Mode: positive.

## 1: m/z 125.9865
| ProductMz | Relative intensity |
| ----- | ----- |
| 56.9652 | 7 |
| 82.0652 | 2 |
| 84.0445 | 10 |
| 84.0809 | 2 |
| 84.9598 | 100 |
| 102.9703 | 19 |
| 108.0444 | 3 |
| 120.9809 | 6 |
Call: Likely calcium adduct ion: CaC3H4NO2+. Confidence 0.65. Retention time: 5.3 min.

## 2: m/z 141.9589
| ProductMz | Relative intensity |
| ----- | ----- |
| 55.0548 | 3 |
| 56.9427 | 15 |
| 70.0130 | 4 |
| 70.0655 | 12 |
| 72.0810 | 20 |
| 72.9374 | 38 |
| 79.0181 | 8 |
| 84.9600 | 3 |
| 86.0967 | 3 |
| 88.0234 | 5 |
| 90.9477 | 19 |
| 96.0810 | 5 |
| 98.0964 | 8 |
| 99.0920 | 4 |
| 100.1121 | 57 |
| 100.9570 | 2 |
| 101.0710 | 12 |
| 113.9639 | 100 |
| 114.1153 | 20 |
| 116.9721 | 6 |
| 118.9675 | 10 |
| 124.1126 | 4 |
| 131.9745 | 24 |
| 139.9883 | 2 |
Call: Mass differences fit CO to 113.9639. No confident formula. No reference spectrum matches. Retention time: 5.4 min.

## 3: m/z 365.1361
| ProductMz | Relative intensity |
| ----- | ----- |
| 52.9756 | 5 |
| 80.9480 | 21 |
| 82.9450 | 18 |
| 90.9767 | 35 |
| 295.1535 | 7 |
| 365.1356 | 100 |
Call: Composition C20H22NaO5+; not identified further. Another ion of the same compound would help confirm this. Retention time: 5.6 min.

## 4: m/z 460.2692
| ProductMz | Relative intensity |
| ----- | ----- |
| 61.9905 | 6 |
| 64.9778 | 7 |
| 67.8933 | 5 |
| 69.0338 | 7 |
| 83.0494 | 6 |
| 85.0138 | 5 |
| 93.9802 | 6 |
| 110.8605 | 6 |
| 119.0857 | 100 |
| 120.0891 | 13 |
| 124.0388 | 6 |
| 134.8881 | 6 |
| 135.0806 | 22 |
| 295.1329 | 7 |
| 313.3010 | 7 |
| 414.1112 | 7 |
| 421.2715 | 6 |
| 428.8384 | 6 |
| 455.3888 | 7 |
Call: By mass alone: 135.0806 C9H11O+, 119.0857 C9H11+, 83.0494 C5H7O+, 69.0338 C4H5O+. No confident formula. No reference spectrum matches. Retention time: 5.7 min.

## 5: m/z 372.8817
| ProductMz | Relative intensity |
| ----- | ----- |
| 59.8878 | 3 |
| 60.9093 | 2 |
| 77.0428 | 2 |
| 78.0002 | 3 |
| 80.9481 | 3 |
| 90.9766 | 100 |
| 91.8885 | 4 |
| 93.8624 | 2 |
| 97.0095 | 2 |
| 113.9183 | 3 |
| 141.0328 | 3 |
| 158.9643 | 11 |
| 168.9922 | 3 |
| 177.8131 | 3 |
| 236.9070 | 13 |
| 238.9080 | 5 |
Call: Likely inorganic or metal-containing ion. Confidence 0.80. Retention time: 5.7 min.

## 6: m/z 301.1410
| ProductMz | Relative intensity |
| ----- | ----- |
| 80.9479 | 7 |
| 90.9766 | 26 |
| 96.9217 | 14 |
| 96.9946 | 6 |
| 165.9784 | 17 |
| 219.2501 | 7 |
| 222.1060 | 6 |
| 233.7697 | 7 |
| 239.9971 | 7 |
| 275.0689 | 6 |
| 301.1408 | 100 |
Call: Ion formula probably C16H22NaO4+. Retention time: 5.7 min.

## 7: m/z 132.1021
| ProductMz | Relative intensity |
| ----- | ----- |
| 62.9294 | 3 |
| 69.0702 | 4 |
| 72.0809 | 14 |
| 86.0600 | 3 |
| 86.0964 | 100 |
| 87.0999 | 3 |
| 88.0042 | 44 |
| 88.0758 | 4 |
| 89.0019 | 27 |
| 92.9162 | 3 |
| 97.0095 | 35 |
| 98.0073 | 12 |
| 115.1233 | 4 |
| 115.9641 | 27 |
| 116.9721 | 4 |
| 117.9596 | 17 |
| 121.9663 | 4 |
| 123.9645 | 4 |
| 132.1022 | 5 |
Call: Ion C6H14NO2+, likely [M+H]+ of C6H13NO2; structure open. Much of the strong signal is not assigned to this ion. Retention time: 5.9 min.

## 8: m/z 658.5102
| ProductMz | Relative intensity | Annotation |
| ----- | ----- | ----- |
| 70.9690 | 2 |  |
| 87.0442 | 11 | C4H7O2+ |
| 89.0597 | 100 | C4H9O2+ |
| 90.0635 | 3 |  |
| 107.0705 | 3 |  |
| 131.0708 | 3 |  |
| 133.0862 | 57 | C6H13O3+ |
| 134.0896 | 3 |  |
| 177.1127 | 11 | C8H17O4+ |
| 196.9505 | 3 |  |
| 214.8114 | 3 |  |
| 392.0574 | 4 |  |
| 415.7321 | 3 |  |
| 534.6956 | 3 |  |
Call: Ion C33H72NO11+, likely [M+NH4]+ of C33H68O11; structure open. Class: Organooxygen compounds. Confidence 0.77. Retention time: 6.1 min.
Possible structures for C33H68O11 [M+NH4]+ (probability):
  C13-Alcohol-10-ethoxylate, CCCCCCCCCCCCCOCCOCCOCCOCCOCCOCCOCCOCCOCCOCCO, p=23%
  CCCCCCCCCCCC(C)OCCOCCOCCOCCOCCOCCOCCOCCOCCOCCO, p=20%
  CC(C)CCCCCCCCCCOCCOCCOCCOCCOCCOCCOCCOCCOCCOCCO, p=5%
  none of these, p=52%

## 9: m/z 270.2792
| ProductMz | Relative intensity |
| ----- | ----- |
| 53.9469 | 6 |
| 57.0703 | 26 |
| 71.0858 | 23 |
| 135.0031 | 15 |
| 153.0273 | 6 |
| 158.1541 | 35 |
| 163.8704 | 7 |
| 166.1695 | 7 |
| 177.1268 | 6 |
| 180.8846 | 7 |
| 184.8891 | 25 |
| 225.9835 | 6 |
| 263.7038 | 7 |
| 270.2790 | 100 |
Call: By mass alone: 158.1541 C9H20NO+, 71.0858 C5H11+, 57.0703 C4H9+. No confident formula. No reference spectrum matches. Retention time: 6.6 min.

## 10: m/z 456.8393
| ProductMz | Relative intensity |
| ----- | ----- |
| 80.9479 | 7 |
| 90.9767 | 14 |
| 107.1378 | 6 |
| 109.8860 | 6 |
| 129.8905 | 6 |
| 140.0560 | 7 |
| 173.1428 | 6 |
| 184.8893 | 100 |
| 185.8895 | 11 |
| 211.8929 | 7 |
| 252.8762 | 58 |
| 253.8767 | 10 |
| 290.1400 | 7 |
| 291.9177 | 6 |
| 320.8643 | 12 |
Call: Likely inorganic or metal-containing ion. Confidence 0.80. Retention time: 6.7 min.

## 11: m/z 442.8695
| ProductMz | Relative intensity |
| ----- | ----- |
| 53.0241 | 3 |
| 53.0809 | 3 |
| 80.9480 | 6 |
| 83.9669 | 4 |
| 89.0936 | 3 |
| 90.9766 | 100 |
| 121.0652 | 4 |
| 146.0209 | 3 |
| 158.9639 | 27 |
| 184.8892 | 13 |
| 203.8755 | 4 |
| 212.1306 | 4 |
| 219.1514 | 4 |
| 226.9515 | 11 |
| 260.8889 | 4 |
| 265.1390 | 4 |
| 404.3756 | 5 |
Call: Likely inorganic or metal-containing ion. Confidence 0.80. Retention time: 6.7 min.

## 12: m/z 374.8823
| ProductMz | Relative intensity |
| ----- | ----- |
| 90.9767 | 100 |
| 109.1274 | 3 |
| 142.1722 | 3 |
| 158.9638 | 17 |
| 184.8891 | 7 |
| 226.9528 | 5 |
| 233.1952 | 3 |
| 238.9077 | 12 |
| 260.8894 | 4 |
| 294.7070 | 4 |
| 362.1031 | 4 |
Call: Likely inorganic or metal-containing ion. Confidence 0.80. Retention time: 6.9 min.

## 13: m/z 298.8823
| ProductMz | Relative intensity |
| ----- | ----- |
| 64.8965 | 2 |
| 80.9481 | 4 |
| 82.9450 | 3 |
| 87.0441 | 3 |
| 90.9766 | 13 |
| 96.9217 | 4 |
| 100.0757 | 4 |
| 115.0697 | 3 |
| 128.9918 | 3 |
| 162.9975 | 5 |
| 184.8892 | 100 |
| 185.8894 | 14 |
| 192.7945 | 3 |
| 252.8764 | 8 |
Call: Likely inorganic or metal-containing ion. Confidence 0.80. Retention time: 7.3 min.

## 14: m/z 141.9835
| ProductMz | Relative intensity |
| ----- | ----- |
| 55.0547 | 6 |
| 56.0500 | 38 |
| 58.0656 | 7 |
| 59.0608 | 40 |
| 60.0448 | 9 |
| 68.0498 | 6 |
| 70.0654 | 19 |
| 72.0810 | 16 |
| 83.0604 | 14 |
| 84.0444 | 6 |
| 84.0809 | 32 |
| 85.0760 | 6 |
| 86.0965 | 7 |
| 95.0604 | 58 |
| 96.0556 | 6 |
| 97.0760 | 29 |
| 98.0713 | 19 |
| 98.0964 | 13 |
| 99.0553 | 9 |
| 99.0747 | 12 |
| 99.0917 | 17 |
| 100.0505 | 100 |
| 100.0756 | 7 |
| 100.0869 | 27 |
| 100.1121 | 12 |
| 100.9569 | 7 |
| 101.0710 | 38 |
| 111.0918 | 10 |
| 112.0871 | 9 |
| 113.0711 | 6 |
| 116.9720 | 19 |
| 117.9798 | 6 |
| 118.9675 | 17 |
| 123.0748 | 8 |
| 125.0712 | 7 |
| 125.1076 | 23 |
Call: No confident formula. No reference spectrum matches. Retention time: 7.6 min.

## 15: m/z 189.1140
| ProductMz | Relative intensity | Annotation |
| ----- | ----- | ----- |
| 65.0264 | 2 |  |
| 66.0342 | 11 | C4H4N+ (C6H9N3 lost) |
| 67.0294 | 91 | C3H3N2+ (C7H10N2 lost) |
| 80.0496 | 8 | C5H6N+ (C5H7N3 lost) |
| 81.0449 | 2 |  |
| 85.0397 | 7 |  |
| 106.0401 | 2 |  |
| 106.0526 | 6 |  |
| 106.9047 | 2 |  |
| 107.0605 | 54 | C6H7N2+ (C4H6N2 lost) |
| 108.0557 | 8 | C5H6N3+ (C5H7N lost) |
| 108.0638 | 4 |  |
| 108.0683 | 2 |  |
| 122.0713 | 3 |  |
| 124.0872 | 5 | C6H10N3+ (C4H3N lost) |
| 132.0559 | 2 |  |
| 147.0668 | 4 | C7H7N4+ (C3H6 lost) |
| 147.0793 | 6 |  |
| 148.0871 | 56 | C8H10N3+ (C2H3N lost) |
| 148.9961 | 4 |  |
| 149.0823 | 100 | C7H9N4+ (C3H4 lost) |
| 150.0857 | 2 |  |
| 163.0979 | 2 |  |
| 167.0066 | 3 |  |
| 173.0826 | 5 | C9H9N4+ (CH4 lost) |
| 189.1139 | 17 | precursor |
Call: Ion formula probably C10H13N4+. Confidence 0.69. Retention time: 8.2 min.

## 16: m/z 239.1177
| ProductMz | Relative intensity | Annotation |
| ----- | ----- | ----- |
| 55.0547 | 3 | C4H7+ (C11H8N2O lost) |
| 59.0608 | 1 |  |
| 62.0102 | 1 |  |
| 62.9822 | 2 |  |
| 69.0701 | 7 | C5H9+ (C10H6N2O lost) |
| 70.0654 | 2 | C4H8N+ (C11H7NO lost) |
| 80.0495 | 3 | C5H6N+ (C10H9NO lost) |
| 83.0856 | 4 |  |
| 89.0597 | 3 |  |
| 90.9766 | 26 |  |
| 94.0652 | 3 | C6H8N+ (C9H7NO lost) |
| 96.0808 | 5 | C6H10N+ (C9H5NO lost) |
| 97.1011 | 4 |  |
| 100.1121 | 39 |  |
| 111.1169 | 3 |  |
| 118.0651 | 7 | C8H8N+ (C7H7NO lost) |
| 123.0807 | 2 | C8H11O+ (C7H4N2 lost) |
| 124.9915 | 1 |  |
| 125.0437 | 1 |  |
| 126.1278 | 7 |  |
| 130.0653 | 2 | C9H8N+ (C6H7NO lost) |
| 133.0858 | 3 |  |
| 135.1171 | 2 |  |
| 146.0602 | 35 | C9H8NO+ (C6H7N lost) |
| 147.0681 | 33 | C9H9NO+• |
| 148.0713 | 4 |  |
| 158.0599 | 3 | C10H8NO+ (C5H7N lost) |
| 160.0755 | 5 | C10H10NO+ (C5H5N lost) |
| 167.1544 | 11 |  |
| 182.0600 | 2 | C12H8NO+ (C3H7N lost) |
| 193.8608 | 2 |  |
| 198.0918 | 11 | C13H12NO+ (C2H3N lost) |
| 198.2220 | 5 |  |
| 211.1231 | 6 | C14H15N2+ (CO lost) |
| 224.0942 | 7 | C14H12N2O+• |
| 239.1178 | 100 | precursor |
Call: Ion formula probably C15H15N2O+. This spectrum alone may not be enough to confirm it. Confidence 0.84. Retention time: 8.3 min.

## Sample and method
Instrument: Q Exactive
Study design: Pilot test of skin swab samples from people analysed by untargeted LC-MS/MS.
Sample metadata: method: Q Exactive, LC-MS/MS; run type: blank
Data set: CMI Loreal pilot swab samples test
Keywords: skin
MassIVE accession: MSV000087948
